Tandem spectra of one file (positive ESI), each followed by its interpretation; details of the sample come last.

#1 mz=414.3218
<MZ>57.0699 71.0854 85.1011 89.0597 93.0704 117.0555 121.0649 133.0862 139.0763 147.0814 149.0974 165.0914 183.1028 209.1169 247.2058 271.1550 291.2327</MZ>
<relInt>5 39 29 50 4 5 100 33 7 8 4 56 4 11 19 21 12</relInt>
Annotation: [M+NH4]+ of C23H40O5; a weak lead is nonoxynol 4, CCCCCCCCCc1ccc(OCCOCCOCCOCCO)cc1 or something close to it. Observed at 1171 s.
Chance of each structure for C23H40O5 [M+NH4]+: CCCCCCC(C)(C)c1ccc(OCCOCCOCCOCCO)cc1: 30% | nonoxynol 4, CCCCCCCCCc1ccc(OCCOCCOCCOCCO)cc1: 15% | something else: 55%
Peak formulas, by exact mass: 57.0699 = C4H9+ | 71.0854 = C5H11+ | 85.1011 = C6H13+ | 93.0704 = C7H9+ | 117.0555 = C5H9O3+ | 121.0649 = C8H9O+ | 139.0763 = C8H11O2+ | 165.0914 = C10H13O2+ | 209.1169 = C12H17O3+

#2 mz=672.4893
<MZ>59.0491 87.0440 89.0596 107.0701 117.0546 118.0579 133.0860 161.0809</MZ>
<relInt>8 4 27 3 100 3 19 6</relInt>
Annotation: [M+NH4]+ of C33H66O12; a weak lead is CCCCCCCCCCCCOCCOCCOCCOCCOCCOCCOCCOCCOCCOCC(=O)OC or something close to it. Observed at 1194 s.
Chance of each structure for C33H66O12 [M+NH4]+: CCCCCCCCCCCCOCCOCCOCCOCCOCCOCCOCCOCCOCCOCC(=O)OC: 69% | something else: 31%
Peak formulas, by exact mass: 59.0491 = C3H7O+ | 87.0440 = C4H7O2+ | 89.0596 = C4H9O2+ | 117.0546 = C5H9O3+ | 133.0860 = C6H13O3+ | 161.0809 = C7H13O4+

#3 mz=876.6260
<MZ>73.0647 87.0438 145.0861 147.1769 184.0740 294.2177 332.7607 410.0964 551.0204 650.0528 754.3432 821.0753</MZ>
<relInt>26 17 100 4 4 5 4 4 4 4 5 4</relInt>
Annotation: Small ions: 145.0861 C7H13O3+, 87.0438 C4H7O2+, 73.0647 C4H9O+. No formula scored well. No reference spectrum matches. Observed at 1193 s.

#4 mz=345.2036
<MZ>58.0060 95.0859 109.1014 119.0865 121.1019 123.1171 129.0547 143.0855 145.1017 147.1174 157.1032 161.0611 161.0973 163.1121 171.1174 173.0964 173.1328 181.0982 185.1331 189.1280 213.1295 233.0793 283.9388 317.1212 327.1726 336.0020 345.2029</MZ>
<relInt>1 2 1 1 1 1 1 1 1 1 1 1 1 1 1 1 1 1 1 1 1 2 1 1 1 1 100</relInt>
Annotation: Ion formula probably C19H30NaO4+. Observed at 1199 s.
Peak formulas, by exact mass: 95.0859 = C7H11+ | 109.1014 = C8H13+ | 119.0865 = C9H11+ | 121.1019 = C9H13+ | 123.1171 = C9H15+ | 129.0547 = C6H9O3+ | 143.0855 = C11H11+ | 145.1017 = C11H13+ | 147.1174 = C11H15+ | 163.1121 = C11H15O+ | 171.1174 = C13H15+ | 173.0964 = C12H13O+ | 173.1328 = C13H17+ | 185.1331 = C14H17+ | 189.1280 = C13H17O+ | 233.0793 = C11H14NaO4+ | 345.2029 = precursor

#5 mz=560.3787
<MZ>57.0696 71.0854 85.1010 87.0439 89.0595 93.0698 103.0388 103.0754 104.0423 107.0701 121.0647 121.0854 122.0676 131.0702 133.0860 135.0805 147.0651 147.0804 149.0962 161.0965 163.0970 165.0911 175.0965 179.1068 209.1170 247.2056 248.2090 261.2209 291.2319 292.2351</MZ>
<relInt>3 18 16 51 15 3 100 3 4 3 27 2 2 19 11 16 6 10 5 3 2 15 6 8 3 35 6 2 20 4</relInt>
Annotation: [M+NH4]+ of C29H50O9; a weak lead is CCCCCCCCCc1ccc(OCCOCCOCCOCCOCCOCCOCC(=O)O)cc1 or something close to it. Observed at 1166 s.
Chance of each structure for C29H50O9 [M+NH4]+: CCCCCCCCCc1ccc(OCCOCCOCCOCCOCCOCCOCC(=O)O)cc1: 36% | CCC(C)CCC(CC)c1ccc(OCCOCCOCCOCCOCCOCCOCC(=O)O)cc1: 8% | something else: 56%
Peak formulas, by exact mass: 71.0854 = C5H11+ | 85.1010 = C6H13+ | 87.0439 = C4H7O2+ | 89.0595 = C4H9O2+ | 103.0388 = C4H7O3+ | 121.0647 = C8H9O+ | 131.0702 = C6H11O3+ | 133.0860 = C6H13O3+ | 135.0805 = C9H11O+ | 147.0651 = C6H11O4+ | 147.0804 = C10H11O+ | 149.0962 = C10H13O+ | 165.0911 = C10H13O2+ | 175.0965 = C8H15O4+ | 179.1068 = C11H15O2+ | 247.2056 = C17H27O+ | 291.2319 = C19H31O2+

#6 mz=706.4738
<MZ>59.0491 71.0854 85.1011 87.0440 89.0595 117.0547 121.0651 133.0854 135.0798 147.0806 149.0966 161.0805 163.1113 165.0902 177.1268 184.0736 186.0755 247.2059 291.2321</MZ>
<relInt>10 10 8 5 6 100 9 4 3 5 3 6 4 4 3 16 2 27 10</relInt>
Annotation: [M+NH4]+ of C36H64O12; best candidate, uncertain: CCCCCCCCCc1ccc(OCCOCCOCCOCCOCCOCCOCCOCCOCCOCC(=O)OC)cc1. Observed at 1204 s.
Chance of each structure for C36H64O12 [M+NH4]+: CCCCCCCCCc1ccc(OCCOCCOCCOCCOCCOCCOCCOCCOCCOCC(=O)OC)cc1: 63% | CCCCCCCCCc1ccc(OCCOCCOCCOCCOCCOCCOCCOCCOCCOCCC(=O)O)cc1: 6% | something else: 31%
Peak formulas, by exact mass: 59.0491 = C3H7O+ | 71.0854 = C5H11+ | 85.1011 = C6H13+ | 87.0440 = C4H7O2+ | 89.0595 = C4H9O2+ | 117.0547 = C5H9O3+ | 121.0651 = C8H9O+ | 147.0806 = C10H11O+ | 161.0805 = C7H13O4+ | 184.0736 = C9H12O4+• | 247.2059 = C17H27O+ | 291.2321 = C19H31O2+

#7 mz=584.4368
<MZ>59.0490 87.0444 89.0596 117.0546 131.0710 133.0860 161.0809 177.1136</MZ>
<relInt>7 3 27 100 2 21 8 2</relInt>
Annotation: [M+NH4]+ of C29H58O10; a weak lead is CCCCCCCCCCCCOCCOCCOCCOCCOCCOCCOCCOCC(=O)OC or something close to it. Observed at 1199 s.
Chance of each structure for C29H58O10 [M+NH4]+: CCCCCCCCCCCCOCCOCCOCCOCCOCCOCCOCCOCC(=O)OC: 62% | something else: 38%
Peak formulas, by exact mass: 59.0490 = C3H7O+ | 89.0596 = C4H9O2+ | 117.0546 = C5H9O3+ | 133.0860 = C6H13O3+ | 161.0809 = C7H13O4+

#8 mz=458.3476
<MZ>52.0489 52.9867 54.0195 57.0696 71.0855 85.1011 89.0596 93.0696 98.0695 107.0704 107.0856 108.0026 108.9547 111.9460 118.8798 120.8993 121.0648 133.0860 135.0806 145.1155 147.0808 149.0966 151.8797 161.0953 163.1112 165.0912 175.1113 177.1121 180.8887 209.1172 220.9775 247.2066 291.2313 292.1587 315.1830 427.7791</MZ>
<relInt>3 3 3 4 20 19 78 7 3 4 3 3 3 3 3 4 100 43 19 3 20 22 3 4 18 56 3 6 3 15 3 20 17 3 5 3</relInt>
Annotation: [M+NH4]+ of C25H44O6; a weak lead is CCCCCCCCCc1ccc(OCCOCCOCCOCCOCCO)cc1 or something close to it. Observed at 1173 s.
Chance of each structure for C25H44O6 [M+NH4]+: CCCCCCCCCc1ccc(OCCOCCOCCOCCOCCO)cc1: 17% | CCCCCCC(C)(C)c1ccc(OCCOCCOCCOCCOCCO)cc1: 13% | something else: 70%
Peak formulas, by exact mass: 71.0855 = C5H11+ | 85.1011 = C6H13+ | 93.0696 = C7H9+ | 121.0648 = C8H9O+ | 135.0806 = C9H11O+ | 147.0808 = C10H11O+ | 149.0966 = C10H13O+ | 163.1112 = C11H15O+ | 165.0912 = C10H13O2+ | 209.1172 = C12H17O3+ | 247.2066 = C17H27O+

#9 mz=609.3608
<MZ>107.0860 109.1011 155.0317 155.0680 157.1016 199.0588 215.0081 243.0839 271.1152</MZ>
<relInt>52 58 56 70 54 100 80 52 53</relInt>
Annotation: Ion C31H54NaO10+, likely [M+Na]+ of C31H54O10; structure open. This scan alone may not settle the call. Observed at 1178 s.
Chance of each structure for C31H54O10 [M+Na]+: CCCCCCCCc1ccc(OCCOCCOCCOCCOCCOCCOCCOCC(=O)OC)cc1: 13% | COC(=O)COCCOCCOCCOCCOCCOCCOCCOc1ccc(C(C)(C)CC(C)(C)C)cc1 (in silico): 6% | something else: 81%
Peak formulas, by exact mass: 107.0860 = C8H11+ | 109.1011 = C8H13+ | 155.0317 = C5H8NaO4+ | 155.0680 = C6H12NaO3+ | 157.1016 = C12H13+ | 243.0839 = C9H16NaO6+ | 271.1152 = C11H20NaO6+

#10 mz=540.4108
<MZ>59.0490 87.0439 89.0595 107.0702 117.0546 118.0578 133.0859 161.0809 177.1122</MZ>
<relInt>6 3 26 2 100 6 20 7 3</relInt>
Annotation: Likely CCCCCCCCCCCCOCCOCCOCCOCCOCCOCCOCC(=O)OC or a close isomer (C27H54O9, [M+NH4]+). Class: Carboxylic acids and derivatives. Observed at 1202 s.
Chance of each structure for C27H54O9 [M+NH4]+: CCCCCCCCCCCCOCCOCCOCCOCCOCCOCCOCC(=O)OC: 76% | something else: 24%
Peak formulas, by exact mass: 59.0490 = C3H7O+ | 89.0595 = C4H9O2+ | 117.0546 = C5H9O3+ | 133.0859 = C6H13O3+ | 161.0809 = C7H13O4+

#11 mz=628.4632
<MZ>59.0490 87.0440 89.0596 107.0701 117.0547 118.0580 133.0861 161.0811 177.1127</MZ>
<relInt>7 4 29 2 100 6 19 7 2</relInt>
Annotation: [M+NH4]+ of C31H62O11; a weak lead is CCCCCCCCCCCCOCCOCCOCCOCCOCCOCCOCCOCCOCC(=O)OC or something close to it. Observed at 1196 s.
Chance of each structure for C31H62O11 [M+NH4]+: CCCCCCCCCCCCOCCOCCOCCOCCOCCOCCOCCOCCOCC(=O)OC: 67% | something else: 33%
Peak formulas, by exact mass: 59.0490 = C3H7O+ | 89.0596 = C4H9O2+ | 117.0547 = C5H9O3+ | 133.0861 = C6H13O3+ | 161.0811 = C7H13O4+

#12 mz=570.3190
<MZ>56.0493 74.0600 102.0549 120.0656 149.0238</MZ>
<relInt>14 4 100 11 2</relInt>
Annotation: Candidate ion formulas, none certain: C29H49NO8P+ (100% of fragment height). Top candidate: [M+H]+ of C29H48NO8P. If C29H49NO8P+: fragments: 120.0656 C4H10NO3+, 102.0549 C4H8NO2+, 56.0493 C3H6N+. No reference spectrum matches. Observed at 1184 s.

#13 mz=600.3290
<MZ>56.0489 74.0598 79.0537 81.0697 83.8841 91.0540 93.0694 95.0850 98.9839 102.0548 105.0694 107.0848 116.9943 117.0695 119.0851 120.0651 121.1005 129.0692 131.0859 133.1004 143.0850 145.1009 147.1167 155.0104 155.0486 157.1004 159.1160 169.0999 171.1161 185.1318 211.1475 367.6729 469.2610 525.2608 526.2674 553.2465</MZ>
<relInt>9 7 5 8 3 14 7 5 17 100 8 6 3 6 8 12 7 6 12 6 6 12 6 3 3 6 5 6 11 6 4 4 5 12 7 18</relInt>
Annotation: Small ions: 147.1167 C11H15+, 145.1009 C11H13+, 131.0859 C10H11+, 120.0651 C4H10NO3+, 119.0851 C9H11+, 117.0695 C9H9+, 105.0694 C8H9+, 102.0548 C4H8NO2+, 95.0850 C7H11+, 91.0540 C7H7+, 81.0697 C6H9+, 74.0598 C3H8NO+. No formula scored well. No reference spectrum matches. Observed at 1164 s.

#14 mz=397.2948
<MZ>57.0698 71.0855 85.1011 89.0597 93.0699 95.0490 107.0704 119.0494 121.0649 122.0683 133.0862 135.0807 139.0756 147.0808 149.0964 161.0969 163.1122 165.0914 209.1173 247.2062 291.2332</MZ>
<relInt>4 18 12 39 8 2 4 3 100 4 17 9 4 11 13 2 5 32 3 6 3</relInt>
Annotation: [M+H]+ of C23H40O5; a weak lead is nonoxynol 4, CCCCCCCCCc1ccc(OCCOCCOCCOCCO)cc1 or something close to it. Observed at 1174 s.
Chance of each structure for C23H40O5 [M+H]+: CCCCCCC(C)(C)c1ccc(OCCOCCOCCOCCO)cc1: 17% | nonoxynol 4, CCCCCCCCCc1ccc(OCCOCCOCCOCCO)cc1: 15% | something else: 68%
Peak formulas, by exact mass: 57.0698 = C4H9+ | 71.0855 = C5H11+ | 85.1011 = C6H13+ | 93.0699 = C7H9+ | 107.0704 = C4H11O3+ | 121.0649 = C8H9O+ | 135.0807 = C9H11O+ | 139.0756 = C8H11O2+ | 147.0808 = C10H11O+ | 149.0964 = C10H13O+ | 163.1122 = C11H15O+ | 165.0914 = C10H13O2+ | 247.2062 = C17H27O+

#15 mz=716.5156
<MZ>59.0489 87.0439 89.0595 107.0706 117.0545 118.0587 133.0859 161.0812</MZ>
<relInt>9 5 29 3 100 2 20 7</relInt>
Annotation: [M+NH4]+ of C35H70O13; a weak lead is CCCCCCCCCCCCOCCOCCOCCOCCOCCOCCOCCOCCOCCOCCOCC(=O)OC or something close to it. Observed at 1190 s.
Chance of each structure for C35H70O13 [M+NH4]+: CCCCCCCCCCCCOCCOCCOCCOCCOCCOCCOCCOCCOCCOCCOCC(=O)OC: 64% | something else: 36%
Peak formulas, by exact mass: 59.0489 = C3H7O+ | 87.0439 = C4H7O2+ | 89.0595 = C4H9O2+ | 117.0545 = C5H9O3+ | 133.0859 = C6H13O3+ | 161.0812 = C7H13O4+

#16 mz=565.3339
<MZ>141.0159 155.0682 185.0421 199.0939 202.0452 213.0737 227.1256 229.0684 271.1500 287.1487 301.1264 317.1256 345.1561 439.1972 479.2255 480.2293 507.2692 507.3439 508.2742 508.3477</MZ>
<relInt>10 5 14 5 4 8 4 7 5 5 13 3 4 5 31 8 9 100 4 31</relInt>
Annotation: Composition C29H50NaO9+; not identified further. This scan alone may not settle the call. Observed at 1165 s.

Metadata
Source given for the study: environmental samples
Acquired on: Q Exactive
Preparation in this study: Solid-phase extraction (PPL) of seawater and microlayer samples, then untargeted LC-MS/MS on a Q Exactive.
Material: total organic matter
Setting: seaspray mesocosm
Extract: solid-phase extraction (PPL)
Project: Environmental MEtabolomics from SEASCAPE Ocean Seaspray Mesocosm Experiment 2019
